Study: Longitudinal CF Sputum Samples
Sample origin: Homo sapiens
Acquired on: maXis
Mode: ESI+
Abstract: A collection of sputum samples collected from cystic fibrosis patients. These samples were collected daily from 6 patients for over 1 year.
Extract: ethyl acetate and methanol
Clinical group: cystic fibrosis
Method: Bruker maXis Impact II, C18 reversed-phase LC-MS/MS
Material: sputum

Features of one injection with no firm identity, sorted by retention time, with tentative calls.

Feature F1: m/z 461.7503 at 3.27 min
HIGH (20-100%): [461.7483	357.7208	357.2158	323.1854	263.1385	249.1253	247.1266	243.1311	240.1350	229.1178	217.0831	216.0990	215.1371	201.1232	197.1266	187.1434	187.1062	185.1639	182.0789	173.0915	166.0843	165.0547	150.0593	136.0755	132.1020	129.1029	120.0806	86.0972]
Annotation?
Small ions: 173.0915 C7H13N2O3+, 136.0755 C8H10NO+, 132.1020 C6H14NO2+, 120.0806 C8H10N+. Commonly read as 136.0755 (tyrosine immonium), 120.0806 (phenylalanine immonium), though other structures fit. No formula scored well. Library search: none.

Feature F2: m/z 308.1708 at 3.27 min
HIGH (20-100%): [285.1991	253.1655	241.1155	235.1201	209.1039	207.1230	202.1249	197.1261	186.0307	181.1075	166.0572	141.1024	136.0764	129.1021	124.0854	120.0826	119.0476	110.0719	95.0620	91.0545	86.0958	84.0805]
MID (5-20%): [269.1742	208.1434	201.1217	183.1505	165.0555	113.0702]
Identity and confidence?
Small ions: 141.1024 C7H13N2O+, 129.1021 C6H13N2O+, 113.0702 C5H9N2O+, 91.0545 C7H7+, 86.0958 C5H12N+, 84.0805 C5H10N+. Commonly read as 91.0545 (benzyl or tropylium), 86.0958 (leucine or isoleucine immonium), 84.0805 (lysine or pipecolate immonium), though other structures fit. No formula scored well. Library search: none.

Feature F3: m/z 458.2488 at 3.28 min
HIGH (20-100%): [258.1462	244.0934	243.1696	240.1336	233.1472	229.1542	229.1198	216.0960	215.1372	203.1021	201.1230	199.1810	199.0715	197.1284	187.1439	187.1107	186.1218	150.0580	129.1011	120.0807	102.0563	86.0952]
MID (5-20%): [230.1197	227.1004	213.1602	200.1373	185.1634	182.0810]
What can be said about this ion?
Small ions: 120.0807 C8H10N+. Commonly read as 120.0807 (phenylalanine immonium), though other structures fit. No formula scored well. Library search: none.

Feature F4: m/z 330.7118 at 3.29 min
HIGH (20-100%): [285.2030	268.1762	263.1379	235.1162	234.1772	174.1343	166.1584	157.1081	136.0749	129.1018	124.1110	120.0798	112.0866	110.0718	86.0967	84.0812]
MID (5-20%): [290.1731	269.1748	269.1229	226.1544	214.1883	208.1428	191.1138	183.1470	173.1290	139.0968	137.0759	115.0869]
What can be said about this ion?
Small ions: 129.1018 C6H13N2O+, 115.0869 C5H11N2O+, 112.0866 C5H10N3+, 86.0967 C5H12N+. Commonly read as 86.0967 (leucine or isoleucine immonium), though other structures fit. No formula scored well. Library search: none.

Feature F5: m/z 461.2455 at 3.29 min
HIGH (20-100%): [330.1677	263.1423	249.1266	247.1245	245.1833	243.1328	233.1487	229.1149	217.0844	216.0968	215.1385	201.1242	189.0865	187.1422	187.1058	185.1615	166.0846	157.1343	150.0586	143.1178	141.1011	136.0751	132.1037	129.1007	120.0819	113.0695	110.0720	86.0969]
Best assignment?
Small ions: 143.1178 C7H15N2O+, 136.0751 C8H10NO+. Commonly read as 136.0751 (tyrosine immonium), though other structures fit. No formula scored well. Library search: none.

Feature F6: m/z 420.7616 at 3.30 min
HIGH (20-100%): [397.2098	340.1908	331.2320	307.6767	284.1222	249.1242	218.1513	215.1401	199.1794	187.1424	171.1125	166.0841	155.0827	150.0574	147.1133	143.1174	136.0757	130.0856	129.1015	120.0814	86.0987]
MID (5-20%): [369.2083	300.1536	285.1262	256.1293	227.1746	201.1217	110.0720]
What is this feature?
Small ions: 171.1125 C8H15N2O2+, 143.1174 C7H15N2O+, 136.0757 C8H10NO+, 130.0856 C6H12NO2+, 129.1015 C6H13N2O+. Commonly read as 136.0757 (tyrosine immonium), though other structures fit. No formula scored well. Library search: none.

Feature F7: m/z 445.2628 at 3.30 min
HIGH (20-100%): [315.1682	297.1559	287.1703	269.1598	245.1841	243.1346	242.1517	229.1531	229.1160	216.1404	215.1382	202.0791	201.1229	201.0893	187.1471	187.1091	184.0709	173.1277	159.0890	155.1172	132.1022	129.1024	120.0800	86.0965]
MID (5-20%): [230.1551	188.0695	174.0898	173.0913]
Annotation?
Small ions: 173.1277 C8H17N2O2+, 173.0913 C7H13N2O3+, 155.1172 C8H15N2O+, 129.1024 C6H13N2O+, 120.0800 C8H10N+, 86.0965 C5H12N+. Commonly read as 120.0800 (phenylalanine immonium), though other structures fit. No formula scored well. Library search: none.

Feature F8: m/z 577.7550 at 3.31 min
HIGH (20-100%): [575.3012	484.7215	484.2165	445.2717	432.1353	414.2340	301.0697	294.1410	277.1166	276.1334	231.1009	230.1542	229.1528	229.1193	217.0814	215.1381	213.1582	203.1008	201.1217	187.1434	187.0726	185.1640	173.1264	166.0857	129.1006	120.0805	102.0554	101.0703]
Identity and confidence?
Small ions: 120.0805 C8H10N+, 101.0703 C4H9N2O+. Commonly read as 120.0805 (phenylalanine immonium), though other structures fit. No formula scored well. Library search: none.
